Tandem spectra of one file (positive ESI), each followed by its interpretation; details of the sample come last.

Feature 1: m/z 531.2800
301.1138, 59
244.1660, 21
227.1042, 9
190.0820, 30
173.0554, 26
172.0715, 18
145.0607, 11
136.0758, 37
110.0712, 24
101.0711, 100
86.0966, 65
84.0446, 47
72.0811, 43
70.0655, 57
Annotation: Fragments with one fitting formula: 173.0554 C6H9N2O4+, 172.0715 C6H10N3O3+, 145.0607 C5H9N2O3+, 110.0712 C5H8N3+, 101.0711 C4H9N2O+, 86.0966 C5H12N+, 84.0446 C4H6NO+, 72.0811 C4H10N+, 70.0655 C4H8N+. Retention 2.0 min.

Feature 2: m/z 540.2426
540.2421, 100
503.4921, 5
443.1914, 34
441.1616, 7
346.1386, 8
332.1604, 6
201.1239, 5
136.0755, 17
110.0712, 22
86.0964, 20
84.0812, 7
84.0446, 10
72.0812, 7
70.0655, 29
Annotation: Fragments with one fitting formula: 110.0712 C5H8N3+, 86.0964 C5H12N+, 84.0812 C5H10N+, 84.0446 C4H6NO+, 72.0812 C4H10N+, 70.0655 C4H8N+. Retention 2.1 min.

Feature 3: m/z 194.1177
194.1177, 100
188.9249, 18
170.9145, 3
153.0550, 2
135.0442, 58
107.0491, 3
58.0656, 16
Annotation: [M]+ of C11H16NO2; a weak lead is (4-carboxyphenyl)methyl-trimethylazanium, C[N+](C)(C)Cc1ccc(C(=O)O)cc1 or something close to it. Likely class: Benzene and substituted derivatives. Retention 1.8 min.
Peaks: 194.1177 C11H16NO2+ precursor | 135.0442 C8H7O2+ | 107.0491 C7H7O+ | 58.0656 C3H8N+
Chance of each structure for C11H16NO2 [M]+: (4-carboxyphenyl)methyl-trimethylazanium, C[N+](C)(C)Cc1ccc(C(=O)O)cc1 (43%) | (3-carboxyphenyl)methyl-trimethylazanium, C[N+](C)(C)Cc1cccc(C(=O)O)c1 (3%) | not listed (54%)

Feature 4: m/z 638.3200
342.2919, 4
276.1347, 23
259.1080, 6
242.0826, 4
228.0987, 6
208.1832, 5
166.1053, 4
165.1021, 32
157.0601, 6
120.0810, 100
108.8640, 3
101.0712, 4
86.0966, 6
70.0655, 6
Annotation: Fragments with one fitting formula: 120.0810 C8H10N+, 86.0966 C5H12N+, 70.0655 C4H8N+. Retention 2.0 min.

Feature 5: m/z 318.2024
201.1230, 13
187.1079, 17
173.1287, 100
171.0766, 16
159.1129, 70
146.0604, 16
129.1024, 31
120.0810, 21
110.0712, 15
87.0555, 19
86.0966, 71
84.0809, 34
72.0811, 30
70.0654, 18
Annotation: [M+H]+ of C14H27N3O5; a weak lead is Ser-Val-Leu, CC(C)CC(NC(=O)C(NC(=O)C(N)CO)C(C)C)C(=O)O or something close to it. Likely class: Carboxylic acids and derivatives. Retention 2.0 min.
Peaks: 201.1230 C9H17N2O3+ | 187.1079 C8H15N2O3+ | 173.1287 C8H17N2O2+ | 171.0766 C7H11N2O3+ | 159.1129 C7H15N2O2+ | 146.0604 C9H8NO+ | 120.0810 C8H10N+ | 110.0712 C5H8N3+ | 87.0555 C3H7N2O+ | 86.0966 C5H12N+ | 84.0809 C5H10N+ | 72.0811 C4H10N+ | 70.0654 C4H8N+
Chance of each structure for C14H27N3O5 [M+H]+: Ser-Val-Ile, CCC(C)C(NC(=O)C(NC(=O)C(N)CO)C(C)C)C(=O)O (20%) | Ser-Val-Leu, CC(C)CC(NC(=O)C(NC(=O)C(N)CO)C(C)C)C(=O)O (15%) | Ser-Leu-Val, CC(C)CC(NC(=O)C(N)CO)C(=O)NC(C(=O)O)C(C)C (7%) | not listed (58%)

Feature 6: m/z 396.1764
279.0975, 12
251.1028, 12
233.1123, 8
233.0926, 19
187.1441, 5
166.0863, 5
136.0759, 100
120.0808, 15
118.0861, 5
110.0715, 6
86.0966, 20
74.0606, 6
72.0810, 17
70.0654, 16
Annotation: [M+H]+ of C18H25N3O7; a weak lead is Tyr-Asp-Val, CC(C)C(NC(=O)C(CC(=O)O)NC(=O)C(N)Cc1ccc(O)cc1)C(=O)O or something close to it. Retention 1.7 min.
Peaks: 279.0975 C13H15N2O5+ | 251.1028 C12H15N2O4+ | 233.1123 C9H17N2O5+ | 233.0926 C12H13N2O3+ | 187.1441 C9H19N2O2+ | 166.0863 C9H12NO2+ | 136.0759 C8H10NO+ | 120.0808 C8H10N+ | 118.0861 C5H12NO2+ | 110.0715 C5H8N3+ | 86.0966 C5H12N+ | 74.0606 C3H8NO+ | 72.0810 C4H10N+ | 70.0654 C4H8N+
Chance of each structure for C18H25N3O7 [M+H]+: Tyr-Asp-Val, CC(C)C(NC(=O)C(CC(=O)O)NC(=O)C(N)Cc1ccc(O)cc1)C(=O)O (62%) | not listed (38%)

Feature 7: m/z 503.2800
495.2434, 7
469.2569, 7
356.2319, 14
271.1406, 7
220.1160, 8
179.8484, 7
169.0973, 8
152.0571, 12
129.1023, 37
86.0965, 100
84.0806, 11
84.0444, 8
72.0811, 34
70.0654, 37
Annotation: C21H39N6O8+; most likely C21H38N6O8 as [M+H]+. No structure assigned. This scan alone may not settle the call. Retention 1.9 min.
Peaks: 271.1406 C11H19N4O4+ | 169.0973 C8H13N2O2+ | 152.0571 C5H6N5O+ | 86.0965 C5H12N+ | 84.0806 C5H10N+ | 84.0444 C4H6NO+ | 72.0811 C4H10N+ | 70.0654 C4H8N+
Chance of each structure for C21H38N6O8 [M+H]+: CC(NC(=O)C(N)CCC(N)=O)C(=O)NC(C(=O)NC(CO)C(=O)NC(C(=O)O)C(C)C)C(C)C (in silico) (16%) | not listed (84%)

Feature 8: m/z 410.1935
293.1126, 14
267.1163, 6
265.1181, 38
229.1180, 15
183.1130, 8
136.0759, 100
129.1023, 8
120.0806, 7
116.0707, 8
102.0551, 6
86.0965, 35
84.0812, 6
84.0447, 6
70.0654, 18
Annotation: [M+H]+ of C19H27N3O7; a weak lead is Glu-Tyr-Val, CC(C)C(NC(=O)C(Cc1ccc(O)cc1)NC(=O)C(N)CCC(=O)O)C(=O)O or something close to it. Retention 1.8 min.
Peaks: 293.1126 C14H17N2O5+ | 265.1181 C13H17N2O4+ | 229.1180 C10H17N2O4+ | 183.1130 C9H15N2O2+ | 136.0759 C8H10NO+ | 120.0806 C8H10N+ | 116.0707 C5H10NO2+ | 102.0551 C4H8NO2+ | 86.0965 C5H12N+ | 84.0812 C5H10N+ | 84.0447 C4H6NO+ | 70.0654 C4H8N+
Chance of each structure for C19H27N3O7 [M+H]+: Tyr-Glu-Val, CC(C)C(NC(=O)C(CCC(=O)O)NC(=O)C(N)Cc1ccc(O)cc1)C(=O)O (14%) | Glu-Tyr-Val, CC(C)C(NC(=O)C(Cc1ccc(O)cc1)NC(=O)C(N)CCC(=O)O)C(=O)O (5%) | not listed (81%)

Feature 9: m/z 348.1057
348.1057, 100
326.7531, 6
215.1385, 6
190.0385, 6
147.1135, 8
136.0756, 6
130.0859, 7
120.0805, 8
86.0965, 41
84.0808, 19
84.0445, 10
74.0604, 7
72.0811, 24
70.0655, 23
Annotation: Fragments with one fitting formula: 120.0805 C8H10N+, 86.0965 C5H12N+, 84.0808 C5H10N+, 84.0445 C4H6NO+, 74.0604 C3H8NO+, 72.0811 C4H10N+, 70.0655 C4H8N+. Retention 1.7 min.

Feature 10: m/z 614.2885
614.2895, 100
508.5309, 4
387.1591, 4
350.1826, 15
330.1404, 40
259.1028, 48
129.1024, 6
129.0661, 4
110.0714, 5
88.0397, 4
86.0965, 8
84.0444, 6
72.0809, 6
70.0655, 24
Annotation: Fragments with one fitting formula: 129.0661 C5H9N2O2+, 110.0714 C5H8N3+, 88.0397 C3H6NO2+, 86.0965 C5H12N+, 84.0444 C4H6NO+, 72.0809 C4H10N+, 70.0655 C4H8N+. Retention 2.1 min.

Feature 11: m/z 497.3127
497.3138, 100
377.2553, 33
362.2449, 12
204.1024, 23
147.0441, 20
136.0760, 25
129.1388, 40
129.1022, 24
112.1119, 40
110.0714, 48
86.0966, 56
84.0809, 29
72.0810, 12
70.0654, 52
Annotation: C28H41N4O4+; most likely C28H40N4O4 as [M+H]+. No structure assigned. This scan alone may not settle the call. Retention 2.1 min.
Peaks: 497.3138 C28H41N4O4+ precursor | 377.2553 C20H33N4O3+ | 362.2449 C20H32N3O3+ | 204.1024 C12H14NO2+ | 147.0441 C9H7O2+ | 136.0760 C8H10NO+ | 129.1388 C7H17N2+ | 112.1119 C7H14N+ | 110.0714 C5H8N3+ | 86.0966 C5H12N+ | 84.0809 C5H10N+ | 72.0810 C4H10N+ | 70.0654 C4H8N+
Chance of each structure for C28H40N4O4 [M+H]+: O=C1CC(c2ccc(O)cc2)NCCCNCCCCN(C(=O)CCc2ccc(O)cc2)CCCN1 (in silico) (16%) | not listed (84%)

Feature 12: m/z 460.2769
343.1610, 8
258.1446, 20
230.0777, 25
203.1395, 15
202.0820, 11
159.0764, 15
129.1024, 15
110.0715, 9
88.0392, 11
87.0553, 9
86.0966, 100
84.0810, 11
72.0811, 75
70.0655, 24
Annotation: C20H38N5O7+; most likely C20H37N5O7 as [M+H]+. No structure assigned. This scan alone may not settle the call. Retention 2.1 min.
Peaks: 343.1610 C14H23N4O6+ | 258.1446 C11H20N3O4+ | 230.0777 C8H12N3O5+ | 203.1395 C9H19N2O3+ | 202.0820 C7H12N3O4+ | 159.0764 C6H11N2O3+ | 110.0715 C5H8N3+ | 88.0392 C3H6NO2+ | 87.0553 C3H7N2O+ | 86.0966 C5H12N+ | 84.0810 C5H10N+ | 72.0811 C4H10N+ | 70.0655 C4H8N+

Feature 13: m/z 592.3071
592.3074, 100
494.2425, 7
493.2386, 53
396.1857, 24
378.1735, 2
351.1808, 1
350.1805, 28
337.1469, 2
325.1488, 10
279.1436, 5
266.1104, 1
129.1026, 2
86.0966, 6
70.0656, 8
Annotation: Tentative composition C25H43N7NaO8+. Retention 2.1 min.
Peaks: 592.3074 C25H43N7NaO8+ precursor | 325.1488 C12H22N4NaO5+ | 86.0966 C5H12N+ | 70.0656 C4H8N+

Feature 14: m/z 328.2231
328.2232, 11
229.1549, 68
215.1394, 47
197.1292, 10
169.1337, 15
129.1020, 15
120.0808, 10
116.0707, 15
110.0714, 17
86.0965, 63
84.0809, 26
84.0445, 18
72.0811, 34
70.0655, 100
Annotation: [M+H]+ of C16H29N3O4; a weak lead is CCC(C)C(NC(=O)C1CCCN1C(=O)C(N)C(C)C)C(=O)O or something close to it. Retention 2.1 min.
Peaks: 328.2232 C16H30N3O4+ precursor | 229.1549 C11H21N2O3+ | 215.1394 C10H19N2O3+ | 197.1292 C10H17N2O2+ | 169.1337 C9H17N2O+ | 120.0808 C8H10N+ | 116.0707 C5H10NO2+ | 110.0714 C5H8N3+ | 86.0965 C5H12N+ | 84.0809 C5H10N+ | 84.0445 C4H6NO+ | 72.0811 C4H10N+ | 70.0655 C4H8N+
Chance of each structure for C16H29N3O4 [M+H]+: CCC(C)C(NC(=O)C1CCCN1C(=O)C(N)C(C)C)C(=O)O (32%) | Diprotin B, CC(C)CC(NC(=O)C1CCCN1C(=O)C(N)C(C)C)C(=O)O (21%) | Ile-Pro-Val, CCC(C)C(N)C(=O)N1CCCC1C(=O)NC(C(=O)O)C(C)C (4%) | not listed (43%)

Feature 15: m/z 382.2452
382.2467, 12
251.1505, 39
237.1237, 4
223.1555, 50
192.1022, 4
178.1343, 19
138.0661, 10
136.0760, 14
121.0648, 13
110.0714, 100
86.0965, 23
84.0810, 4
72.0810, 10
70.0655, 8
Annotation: [M+H]+ of C18H31N5O4; a weak lead is CCC(C)C(NC(=O)C(Cc1cnc[nH]1)NC(=O)C(N)CC(C)C)C(=O)O or something close to it. Likely class: Polypeptides. Retention 1.7 min.
Peaks: 382.2467 C18H32N5O4+ precursor | 251.1505 C12H19N4O2+ | 237.1237 C12H17N2O3+ | 223.1555 C11H19N4O+ | 192.1022 C11H14NO2+ | 178.1343 C10H16N3+ | 138.0661 C6H8N3O+ | 136.0760 C8H10NO+ | 121.0648 C8H9O+ | 110.0714 C5H8N3+ | 86.0965 C5H12N+ | 84.0810 C5H10N+ | 72.0810 C4H10N+ | 70.0655 C4H8N+

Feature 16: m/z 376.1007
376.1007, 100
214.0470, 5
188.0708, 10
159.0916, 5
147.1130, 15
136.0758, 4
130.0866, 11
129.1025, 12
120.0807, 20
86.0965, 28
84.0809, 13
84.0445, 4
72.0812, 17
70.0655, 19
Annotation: Candidate ion formulas, none certain: C13H18N3O10+ (94% of fragment height). Mass differences fit C6H10O5 to 214.0470. Fragments with one fitting formula: 159.0916 C10H11N2+, 147.1130 C6H15N2O2+, 130.0866 C6H12NO2+, 120.0807 C8H10N+, 86.0965 C5H12N+, 84.0809 C5H10N+, 84.0445 C4H6NO+, 72.0812 C4H10N+, 70.0655 C4H8N+. Retention 1.8 min.

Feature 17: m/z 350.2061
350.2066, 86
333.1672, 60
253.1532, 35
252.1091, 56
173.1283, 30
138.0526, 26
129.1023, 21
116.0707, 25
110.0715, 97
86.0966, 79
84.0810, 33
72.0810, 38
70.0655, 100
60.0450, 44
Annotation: C16H29N3NaO4+; most likely C16H29N3O4 as [M+Na]+. No structure assigned. Retention 2.0 min.
Peaks: 350.2066 C16H29N3NaO4+ precursor | 253.1532 C11H22N2NaO3+ | 173.1283 C8H17N2O2+ | 138.0526 C5H9NNaO2+ | 116.0707 C5H10NO2+ | 110.0715 C5H8N3+ | 86.0966 C5H12N+ | 84.0810 C5H10N+ | 72.0810 C4H10N+ | 70.0655 C4H8N+ | 60.0450 C2H6NO+

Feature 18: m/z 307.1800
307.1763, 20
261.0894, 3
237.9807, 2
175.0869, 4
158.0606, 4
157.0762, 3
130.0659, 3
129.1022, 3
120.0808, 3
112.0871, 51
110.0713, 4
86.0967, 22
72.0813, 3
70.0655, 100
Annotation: Fragments with one fitting formula: 112.0871 C5H10N3+, 86.0967 C5H12N+, 70.0655 C4H8N+. Retention 1.8 min.

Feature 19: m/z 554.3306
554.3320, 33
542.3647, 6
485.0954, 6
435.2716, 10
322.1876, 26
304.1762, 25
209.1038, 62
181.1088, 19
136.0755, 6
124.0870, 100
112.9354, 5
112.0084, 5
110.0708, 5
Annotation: C25H44N7O7+; most likely C25H43N7O7 as [M+H]+. No structure assigned. Likely class: Polypeptides. Retention 1.7 min.
Peaks: 554.3320 C25H44N7O7+ precursor | 435.2716 C21H35N6O4+ | 209.1038 C9H13N4O2+ | 181.1088 C8H13N4O+ | 136.0755 C8H10NO+ | 124.0870 C6H10N3+ | 110.0708 C5H8N3+

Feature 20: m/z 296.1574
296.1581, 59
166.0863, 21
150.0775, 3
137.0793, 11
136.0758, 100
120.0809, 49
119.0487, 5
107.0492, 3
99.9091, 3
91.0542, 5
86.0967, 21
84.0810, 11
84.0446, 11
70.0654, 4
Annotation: C12H23N3NaO4+; most likely C12H23N3O4 as [M+Na]+. No structure assigned. This ion alone may not settle the call. Retention 1.8 min.
Peaks: 296.1581 C12H23N3NaO4+ precursor | 166.0863 C9H12NO2+ | 136.0758 C8H10NO+ | 120.0809 C8H10N+ | 119.0487 C8H7O+ | 91.0542 C7H7+ | 86.0967 C5H12N+ | 84.0810 C5H10N+ | 84.0446 C4H6NO+ | 70.0654 C4H8N+

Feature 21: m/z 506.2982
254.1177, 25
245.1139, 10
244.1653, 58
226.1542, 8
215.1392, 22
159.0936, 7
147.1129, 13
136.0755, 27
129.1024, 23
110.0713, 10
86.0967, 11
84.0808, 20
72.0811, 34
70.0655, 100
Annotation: C25H40N5O6+; most likely C25H39N5O6 as [M+H]+. No structure assigned. Retention 1.9 min.
Peaks: 254.1177 C16H16NO2+ | 245.1139 C10H17N2O5+ | 244.1653 C11H22N3O3+ | 226.1542 C11H20N3O2+ | 215.1392 C10H19N2O3+ | 147.1129 C6H15N2O2+ | 136.0755 C8H10NO+ | 110.0713 C5H8N3+ | 86.0967 C5H12N+ | 84.0808 C5H10N+ | 72.0811 C4H10N+ | 70.0655 C4H8N+
Chance of each structure for C25H39N5O6 [M+H]+: CC(C)C(N)C(=O)NC(Cc1ccc(O)cc1)C(=O)N1CCCC1C(=O)NC(CCCCN)C(=O)O (in silico) (7%) | CC(C)C(NC(=O)C(N)Cc1ccc(O)cc1)C(=O)N1CCCC1C(=O)NC(CCCCN)C(=O)O (in silico) (5%) | not listed (88%)

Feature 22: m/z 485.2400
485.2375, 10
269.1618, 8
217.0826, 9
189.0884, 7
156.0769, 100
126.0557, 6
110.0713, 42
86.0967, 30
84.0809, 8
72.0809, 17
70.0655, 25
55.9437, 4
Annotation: Candidate ion formulas, none certain: C25H33N4O6+ (90% of fragment height). Fragments with one fitting formula: 156.0769 C6H10N3O2+, 126.0557 C6H8NO2+, 110.0713 C5H8N3+, 86.0967 C5H12N+, 84.0809 C5H10N+, 72.0809 C4H10N+, 70.0655 C4H8N+. Retention 1.8 min.

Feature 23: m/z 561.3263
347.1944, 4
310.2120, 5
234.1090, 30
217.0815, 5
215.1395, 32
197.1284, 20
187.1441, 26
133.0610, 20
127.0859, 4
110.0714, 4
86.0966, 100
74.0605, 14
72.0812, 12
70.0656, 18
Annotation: Tentative composition C24H45N6O9+. This scan alone may not settle the call. Retention 2.0 min.
Peaks: 310.2120 C16H28N3O3+ | 234.1090 C8H16N3O5+ | 217.0815 C8H13N2O5+ | 215.1395 C10H19N2O3+ | 197.1284 C10H17N2O2+ | 187.1441 C9H19N2O2+ | 133.0610 C4H9N2O3+ | 110.0714 C5H8N3+ | 86.0966 C5H12N+ | 74.0605 C3H8NO+ | 72.0812 C4H10N+ | 70.0656 C4H8N+

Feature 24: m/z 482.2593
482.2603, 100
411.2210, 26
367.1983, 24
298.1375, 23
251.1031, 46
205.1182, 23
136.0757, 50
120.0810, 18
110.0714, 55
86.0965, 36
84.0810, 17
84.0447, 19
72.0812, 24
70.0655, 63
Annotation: C20H37N5NaO7+; most likely C20H37N5O7 as [M+Na]+. No structure assigned. This ion alone may not settle the call. Retention 2.0 min.
Peaks: 482.2603 C20H37N5NaO7+ precursor | 411.2210 C17H32N4NaO6+ | 367.1983 C17H27N4O5+ | 251.1031 C12H15N2O4+ | 205.1182 C8H17N2O4+ | 136.0757 C8H10NO+ | 120.0810 C8H10N+ | 110.0714 C5H8N3+ | 86.0965 C5H12N+ | 84.0810 C5H10N+ | 84.0447 C4H6NO+ | 72.0812 C4H10N+ | 70.0655 C4H8N+

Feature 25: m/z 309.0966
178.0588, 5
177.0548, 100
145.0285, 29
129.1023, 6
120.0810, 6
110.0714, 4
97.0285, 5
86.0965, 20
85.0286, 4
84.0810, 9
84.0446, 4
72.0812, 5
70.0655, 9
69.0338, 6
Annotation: Mass differences fit C5H8O4 to 177.0548. Fragments with one fitting formula: 120.0810 C8H10N+, 97.0285 C5H5O2+, 86.0965 C5H12N+, 84.0810 C5H10N+, 72.0812 C4H10N+, 70.0655 C4H8N+, 69.0338 C4H5O+. Retention 2.1 min.

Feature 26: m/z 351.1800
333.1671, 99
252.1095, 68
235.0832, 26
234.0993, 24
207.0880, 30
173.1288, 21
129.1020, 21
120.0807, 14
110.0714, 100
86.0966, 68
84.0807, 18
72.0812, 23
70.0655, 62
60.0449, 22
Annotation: Fragments with one fitting formula: 173.1288 C8H17N2O2+, 120.0807 C8H10N+, 110.0714 C5H8N3+, 86.0966 C5H12N+, 84.0807 C5H10N+, 72.0812 C4H10N+, 70.0655 C4H8N+, 60.0449 C2H6NO+. Retention 2.0 min.

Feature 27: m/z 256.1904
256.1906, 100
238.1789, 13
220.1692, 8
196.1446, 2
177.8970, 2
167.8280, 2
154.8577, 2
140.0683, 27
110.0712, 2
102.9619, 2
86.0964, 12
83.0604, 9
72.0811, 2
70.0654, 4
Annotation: Tentative composition C14H26NO3+. This scan alone may not settle the call. Retention 1.9 min.

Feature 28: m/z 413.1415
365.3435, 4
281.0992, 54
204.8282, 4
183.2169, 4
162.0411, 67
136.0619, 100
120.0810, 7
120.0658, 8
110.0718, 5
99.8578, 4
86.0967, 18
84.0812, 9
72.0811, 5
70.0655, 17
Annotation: Likely N6-Threonylcarbamoyladenosine, CC(O)C(NC(=O)Nc1ncnc2c1ncn2C1OC(CO)C(O)C1O)C(=O)O (C15H20N6O8, [M+H]+). Likely class: Purine nucleosides. Retention 1.8 min.
Peaks: 281.0992 C10H13N6O4+ from *n1cnc2c(NC(=O)NC(C(=O)O)C(C)O)ncnc21 | 162.0411 C6H4N5O+ | 136.0619 C5H6N5+ protonated adenine | 120.0810 C8H10N+ | 120.0658 C4H10NO3+ from *NC(C(=O)O)C(C)O | 110.0718 C5H8N3+ | 86.0967 C5H12N+ | 84.0812 C5H10N+ | 72.0811 C4H10N+ | 70.0655 C4H8N+
Chance of each structure for C15H20N6O8 [M+H]+: N6-Threonylcarbamoyladenosine, CC(O)C(NC(=O)Nc1ncnc2c1ncn2C1OC(CO)C(O)C1O)C(=O)O (74%) | not listed (26%)

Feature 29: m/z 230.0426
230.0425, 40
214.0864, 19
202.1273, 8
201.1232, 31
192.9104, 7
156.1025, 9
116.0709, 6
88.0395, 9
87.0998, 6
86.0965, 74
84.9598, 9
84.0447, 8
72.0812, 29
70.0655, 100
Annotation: Tentative composition C10H9NNaO4+. This ion alone may not settle the call. Some main peaks are unassigned, so the spectrum may be mixed. Retention 1.9 min.

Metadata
Organism: Mus musculus
MS platform: Q Exactive
Run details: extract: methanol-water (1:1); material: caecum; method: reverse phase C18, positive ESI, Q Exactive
Dataset: ABX 3D Mouse Plates 1-16
Tags: 3DMouse
